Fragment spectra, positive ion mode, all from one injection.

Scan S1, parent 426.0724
267.0717 49,
295.0687 125,
315.0725 147 C17H10F3N2O+ loss of CH5NO3S,
316.0735 51,
327.0911 107 C18H13F2N2O2+ loss of H2FNO2S,
345.0854 85 C18H15F2N2OS+ loss of FNO3,
346.0912 104 C18H13F3N2O2+•,
347.1011 349,
348.1066 55,
361.0647 59 C17H14FN2O4S+ loss of CHF2N,
376.0650 51,
406.0669 738 C18H14F2N3O4S+ loss of HF,
407.0694 172,
426.0717 1000 precursor
-> [M+H]+ of C18H14F3N3O4S; best candidate, uncertain: COC(=O)c1ccc(-c2cc(C(F)(F)F)nn2-c2ccc(S(N)(=O)=O)cc2)cc1. Likely class: Azoles. Confidence 0.54. It comes off at 5.7 min.
Possible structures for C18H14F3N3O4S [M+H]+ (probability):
- COC(=O)c1ccc(-c2cc(C(F)(F)F)nn2-c2ccc(S(N)(=O)=O)cc2)cc1: 54%
- other: 46%

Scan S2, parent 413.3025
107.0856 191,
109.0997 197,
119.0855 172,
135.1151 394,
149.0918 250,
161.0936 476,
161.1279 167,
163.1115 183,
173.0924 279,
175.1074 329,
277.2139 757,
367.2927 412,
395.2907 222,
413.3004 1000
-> Best ion formula, uncertain: C27H41O3+. A better scan would help confirm this. It comes off at 7.5 min.

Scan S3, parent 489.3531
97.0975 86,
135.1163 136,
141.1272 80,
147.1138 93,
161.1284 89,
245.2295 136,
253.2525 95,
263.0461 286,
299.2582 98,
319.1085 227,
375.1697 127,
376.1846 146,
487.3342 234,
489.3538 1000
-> Best ion formula, uncertain: C30H49O5+. A better scan would help confirm this. Some main peaks are unassigned, so the spectrum may be mixed. It comes off at 7.6 min.

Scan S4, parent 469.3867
93.0690 242 C7H9+,
95.0862 341,
109.1007 406 C8H13+,
121.1007 260 C9H13+,
133.1007 342 C10H13+,
135.1163 340 C10H15+,
147.1142 330,
149.1311 247 C11H17+,
175.1495 247,
187.1469 259 C14H19+,
189.1624 274 C14H21+,
291.2339 253,
415.3571 1000 C28H47O2+ loss of 3 H2O,
416.3636 435 C28H48O2+•
-> Best ion formula, uncertain: C28H53O5+. A better scan would help confirm this. Confidence 0.66. It comes off at 8.2 min.

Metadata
Organism: Homo sapiens
Acquired on: maXis
Sample: material: plasma
Title: S aureus infection biomarkers
